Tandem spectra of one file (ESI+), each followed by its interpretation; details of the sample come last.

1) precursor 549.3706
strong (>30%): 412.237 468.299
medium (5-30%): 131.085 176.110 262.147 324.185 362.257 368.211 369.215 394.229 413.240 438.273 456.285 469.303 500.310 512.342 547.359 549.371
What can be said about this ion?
Low-mass fragments fit 131.085 C10H11+. RT 5.0 min.

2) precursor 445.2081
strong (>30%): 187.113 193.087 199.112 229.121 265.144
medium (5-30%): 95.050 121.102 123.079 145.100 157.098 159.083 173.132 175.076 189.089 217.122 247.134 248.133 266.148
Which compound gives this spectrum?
[M+H]+ of C21H32O10; a weak lead is dihydrophaseic acid 4-O-glucoside, CC(C=CC1(O)C2(C)COC1(C)CC(OC1OC(CO)C(O)C(O)C1O)C2)=CC(=O)O or something close to it. Likely class: Prenol lipids. RT 2.5 min.
Annotated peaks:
265.144 C15H21O4+
247.134 C15H19O3+
229.121 C15H17O2+
217.122 C14H17O2+
199.112 C14H15O+
175.076 C11H11O2+
173.132 C13H17+
123.079 C8H11O+
121.102 C9H13+
95.050 C6H7O+
Candidates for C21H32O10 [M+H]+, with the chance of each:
dihydrophaseic acid 4-O-glucoside, CC(C=CC1(O)C2(C)COC1(C)CC(OC1OC(CO)C(O)C(O)C1O)C2)=CC(=O)O (0.69)
something else (0.31)

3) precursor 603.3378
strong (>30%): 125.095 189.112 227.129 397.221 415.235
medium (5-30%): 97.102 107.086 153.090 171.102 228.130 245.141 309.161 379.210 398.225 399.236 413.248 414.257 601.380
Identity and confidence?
Tentative composition C30H51O12+. RT 5.6 min.
Annotated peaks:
415.235 C21H35O8+
399.236 C21H35O7+
397.221 C21H33O7+
379.210 C21H31O6+
227.129 C12H19O4+
189.112 C9H17O4+
171.102 C9H15O3+
153.090 C9H13O2+
125.095 C8H13O+
107.086 C8H11+
97.102 C7H13+

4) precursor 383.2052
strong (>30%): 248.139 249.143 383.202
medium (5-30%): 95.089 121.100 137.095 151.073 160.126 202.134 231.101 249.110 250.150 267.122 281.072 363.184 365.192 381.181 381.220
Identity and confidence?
Unassigned. RT 3.0 min.

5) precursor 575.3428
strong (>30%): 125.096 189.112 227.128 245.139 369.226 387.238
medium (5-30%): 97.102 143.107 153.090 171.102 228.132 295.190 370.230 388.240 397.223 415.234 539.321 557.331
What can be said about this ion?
Tentative composition C29H51O11+. RT 5.1 min.
Annotated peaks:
557.331 C29H49O10+
539.321 C29H47O9+
415.234 C21H35O8+
397.223 C21H33O7+
387.238 C20H35O7+
369.226 C20H33O6+
295.190 C17H27O4+
245.139 C12H21O5+
227.128 C12H19O4+
189.112 C9H17O4+
171.102 C9H15O3+
153.090 C9H13O2+
143.107 C8H15O2+
125.096 C8H13O+
97.102 C7H13+

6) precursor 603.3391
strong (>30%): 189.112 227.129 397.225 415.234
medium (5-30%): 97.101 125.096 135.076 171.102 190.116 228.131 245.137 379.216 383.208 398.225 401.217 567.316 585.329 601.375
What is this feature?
Tentative composition C30H51O12+. RT 5.4 min.
Annotated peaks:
585.329 C30H49O11+
567.316 C30H47O10+
415.234 C21H35O8+
401.217 C20H33O8+
397.225 C21H33O7+
383.208 C20H31O7+
245.137 C12H21O5+
227.129 C12H19O4+
189.112 C9H17O4+
171.102 C9H15O3+
125.096 C8H13O+
97.101 C7H13+

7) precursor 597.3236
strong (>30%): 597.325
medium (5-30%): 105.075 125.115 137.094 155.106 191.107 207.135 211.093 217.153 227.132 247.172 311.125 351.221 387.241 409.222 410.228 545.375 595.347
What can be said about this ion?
The ion is C29H50NaO11+. A better scan would help confirm this. RT 5.2 min.

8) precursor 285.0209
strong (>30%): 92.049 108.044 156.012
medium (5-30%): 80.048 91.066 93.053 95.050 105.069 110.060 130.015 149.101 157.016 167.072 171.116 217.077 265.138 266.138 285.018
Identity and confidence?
[M+H]+ of C10H9ClN4O2S, probably Sulfachloropyridazine, Nc1ccc(S(=O)(=O)Nc2ccc(Cl)nn2)cc1. Likely class: Benzene and substituted derivatives. RT 2.6 min.
Annotated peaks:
285.018 precursor
156.012 C6H6NO2S+ (piece *S(=O)(=O)c1ccc(N)cc1)
110.060 C6H8NO+
108.044 C6H6NO+
105.069 C8H9+
95.050 C6H7O+
92.049 C6H6N+ (piece *c1ccc(N)cc1)
Candidates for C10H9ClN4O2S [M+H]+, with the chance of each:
Sulfachloropyridazine, Nc1ccc(S(=O)(=O)Nc2ccc(Cl)nn2)cc1 (0.84)
Sulfaclozine, Nc1ccc(S(=O)(=O)Nc2cncc(Cl)n2)cc1 (0.05)
something else (0.11)

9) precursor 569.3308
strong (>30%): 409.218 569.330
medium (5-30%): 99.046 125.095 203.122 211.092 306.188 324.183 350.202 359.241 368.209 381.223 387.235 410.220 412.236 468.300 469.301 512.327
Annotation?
Tentative composition C28H50NaO10+. This ion alone may not settle the call. RT 5.0 min.

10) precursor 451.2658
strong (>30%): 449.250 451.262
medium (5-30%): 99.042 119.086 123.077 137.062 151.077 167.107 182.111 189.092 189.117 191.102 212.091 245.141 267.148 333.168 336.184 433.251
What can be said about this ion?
Low-mass fragments fit 119.086 C9H11+. RT 4.3 min.

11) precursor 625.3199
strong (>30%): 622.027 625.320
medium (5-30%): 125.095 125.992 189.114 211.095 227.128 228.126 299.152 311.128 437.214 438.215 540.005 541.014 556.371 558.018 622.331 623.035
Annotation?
The ion is C30H50NaO12+. Much of the strong signal is not assigned to this ion. RT 5.3 min.

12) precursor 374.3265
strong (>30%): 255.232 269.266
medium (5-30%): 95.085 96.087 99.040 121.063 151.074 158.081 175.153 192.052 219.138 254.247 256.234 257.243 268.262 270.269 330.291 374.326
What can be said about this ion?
[M]+ of C21H44NO4; a weak lead is bis(2-hydroxyethyl)-methyl-(2-tetradecanoyloxyethyl)azanium, CCCCCCCCCCCCCC(=O)OCC[N+](C)(CCO)CCO or something close to it. RT 5.6 min.
Annotated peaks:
374.326 precursor
255.232 C16H31O2+
254.247 C16H32NO+
158.081 C7H12NO3+
95.085 C7H11+
Candidates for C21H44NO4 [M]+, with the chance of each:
bis(2-hydroxyethyl)-methyl-(2-tetradecanoyloxyethyl)azanium, CCCCCCCCCCCCCC(=O)OCC[N+](C)(CCO)CCO (0.51)
something else (0.49)

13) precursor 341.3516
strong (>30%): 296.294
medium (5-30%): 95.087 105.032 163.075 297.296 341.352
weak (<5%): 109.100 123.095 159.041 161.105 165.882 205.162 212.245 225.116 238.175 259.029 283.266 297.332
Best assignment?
Ion C21H45N2O+, likely [M+H]+ of C21H44N2O; structure open. Likely class: Fatty Acyls. A better scan would help confirm this. RT 6.1 min.
Annotated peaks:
341.352 precursor
296.294 C19H38NO+
Candidates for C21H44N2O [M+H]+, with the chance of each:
N-[3-(dimethylamino)propyl]hexadecanamide, CCCCCCCCCCCCCCCC(=O)NCCCN(C)C (0.40)
N-[2-(dimethylamino)ethyl]heptadecanamide, CCCCCCCCCCCCCCCCC(=O)NCCN(C)C (0.05)
something else (0.55)

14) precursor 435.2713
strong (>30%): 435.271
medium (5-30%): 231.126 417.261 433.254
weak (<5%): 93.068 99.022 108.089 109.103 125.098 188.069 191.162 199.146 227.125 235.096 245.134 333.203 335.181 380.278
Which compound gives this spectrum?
Mass differences fit H2O to 417.261. RT 4.5 min.

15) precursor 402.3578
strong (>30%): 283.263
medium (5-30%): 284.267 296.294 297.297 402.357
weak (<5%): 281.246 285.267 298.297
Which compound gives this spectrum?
[M]+ of C23H48NO4; a weak lead is 2-hexadecanoyloxyethyl-bis(2-hydroxyethyl)-methylazanium, CCCCCCCCCCCCCCCC(=O)OCC[N+](C)(CCO)CCO or something close to it. RT 6.1 min.
Annotated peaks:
402.357 precursor
296.294 C19H38NO+
283.263 C18H35O2+
Candidates, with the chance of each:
2-hexadecanoyloxyethyl-bis(2-hydroxyethyl)-methylazanium, CCCCCCCCCCCCCCCC(=O)OCC[N+](C)(CCO)CCO as [M]+ (0.69)
2-[2-[2-(methylamino)ethoxy]ethoxy]ethyl hexadecanoate, CCCCCCCCCCCCCCCC(=O)OCCOCCOCCNC as [M+H]+ (0.03)
something else (0.28)

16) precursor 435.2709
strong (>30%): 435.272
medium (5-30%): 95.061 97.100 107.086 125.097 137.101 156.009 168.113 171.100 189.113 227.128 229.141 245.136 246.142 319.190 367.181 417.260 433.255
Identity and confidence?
Mass differences fit H2O to 417.260. Low-mass fragments fit 168.113 C8H14N3O+, 125.097 C8H13O+, 107.086 C8H11+, 95.061 C5H7N2+. Ranked ion formulas (unconfirmed): C21H35N6O4+, score 0.09. RT 4.6 min.

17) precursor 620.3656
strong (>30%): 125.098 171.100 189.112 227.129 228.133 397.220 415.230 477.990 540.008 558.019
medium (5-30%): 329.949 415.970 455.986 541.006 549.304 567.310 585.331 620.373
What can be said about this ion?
The ion is C30H54NO12+. A better scan would help confirm this. RT 5.4 min.

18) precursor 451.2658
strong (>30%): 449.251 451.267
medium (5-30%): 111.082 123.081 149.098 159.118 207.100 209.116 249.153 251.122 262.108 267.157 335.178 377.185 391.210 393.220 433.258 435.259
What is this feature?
Low-mass fragments fit 159.118 C12H15+, 111.082 C7H11O+. RT 3.9 min.

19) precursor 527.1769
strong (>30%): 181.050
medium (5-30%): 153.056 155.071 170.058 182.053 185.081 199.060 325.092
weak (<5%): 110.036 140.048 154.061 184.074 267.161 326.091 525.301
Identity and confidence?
[M+H]+ of C24H30O13; a weak lead is COc1cc(C(=O)OCC2OC(Oc3cc(OC)c(OC)c(OC)c3)C(O)C(O)C2O)cc(OC)c1O or something close to it. Likely class: Tannins. RT 3.2 min.
Annotated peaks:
325.092 C15H17O8+
199.060 C9H11O5+
185.081 C9H13O4+
181.050 C9H9O4+
155.071 C8H11O3+
Candidates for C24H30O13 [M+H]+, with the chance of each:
COc1cc(C(=O)OCC2OC(Oc3cc(OC)c(OC)c(OC)c3)C(O)C(O)C2O)cc(OC)c1O (0.12)
COc1cc(OC)c(OC2OC(COC(=O)c3cc(OC)c(O)c(OC)c3)C(O)C(O)C2O)c(OC)c1 (in silico) (0.04)
something else (0.84)

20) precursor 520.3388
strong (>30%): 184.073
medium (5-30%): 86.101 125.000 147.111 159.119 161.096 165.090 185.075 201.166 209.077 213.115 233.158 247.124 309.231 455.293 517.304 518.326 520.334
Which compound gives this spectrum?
Ion C26H51NO7P+, likely [M+H]+ of C26H50NO7P; structure open. Likely class: Glycerophospholipids. RT 5.9 min.
Annotated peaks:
520.334 precursor
455.293 C25H44O5P+
184.073 C5H15NO4P+
161.096 C11H13O+
125.000 C2H6O4P+

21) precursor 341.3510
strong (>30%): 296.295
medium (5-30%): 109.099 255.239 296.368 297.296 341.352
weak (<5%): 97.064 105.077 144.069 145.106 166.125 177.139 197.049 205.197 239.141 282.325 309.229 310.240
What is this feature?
[M+H]+ of C21H44N2O; a weak lead is N-[3-(dimethylamino)propyl]hexadecanamide, CCCCCCCCCCCCCCCC(=O)NCCCN(C)C or something close to it. A better scan would help confirm this. RT 5.9 min.
Annotated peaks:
341.352 precursor
296.295 C19H38NO+
97.064 C6H9O+
Candidates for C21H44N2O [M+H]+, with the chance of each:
N-[3-(dimethylamino)propyl]hexadecanamide, CCCCCCCCCCCCCCCC(=O)NCCCN(C)C (0.68)
something else (0.32)

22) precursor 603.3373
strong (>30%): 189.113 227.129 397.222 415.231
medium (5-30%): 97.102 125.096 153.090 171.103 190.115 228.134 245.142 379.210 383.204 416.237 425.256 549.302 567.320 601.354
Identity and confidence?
Tentative composition C30H51O12+. A better scan would help confirm this. RT 5.4 min.
Annotated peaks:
567.320 C30H47O10+
549.302 C30H45O9+
425.256 C23H37O7+
415.231 C21H35O8+
397.222 C21H33O7+
383.204 C20H31O7+
379.210 C21H31O6+
227.129 C12H19O4+
189.113 C9H17O4+
153.090 C9H13O2+
125.096 C8H13O+
97.102 C7H13+

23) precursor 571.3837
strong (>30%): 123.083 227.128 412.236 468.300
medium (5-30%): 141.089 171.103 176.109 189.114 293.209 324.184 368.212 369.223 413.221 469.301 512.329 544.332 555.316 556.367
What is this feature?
Unknown. RT 5.0 min.

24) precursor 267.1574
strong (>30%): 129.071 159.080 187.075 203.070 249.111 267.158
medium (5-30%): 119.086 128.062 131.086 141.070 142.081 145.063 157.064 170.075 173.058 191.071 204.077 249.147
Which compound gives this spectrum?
Tentative composition C15H23O4+. A better scan would help confirm this. Much of the strong signal is not assigned to this ion. RT 2.9 min.

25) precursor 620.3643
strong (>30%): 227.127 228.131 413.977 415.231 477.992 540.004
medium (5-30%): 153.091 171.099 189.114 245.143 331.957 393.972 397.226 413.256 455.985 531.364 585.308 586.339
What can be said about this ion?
Tentative composition C30H54NO12+. Much of the strong signal is not assigned to this ion. RT 5.7 min.

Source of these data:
Species: Homo sapiens
Instrument: maXis
Sample: method: reverse phase C18, ESI positive, maXis Impact HD; time: lab visit; extract: methanol 100%; clinical group: transplant recipients, chronic illness; material: hand skin swab; side: Right; treatment: immunosuppressant therapy after organ transplant
Study: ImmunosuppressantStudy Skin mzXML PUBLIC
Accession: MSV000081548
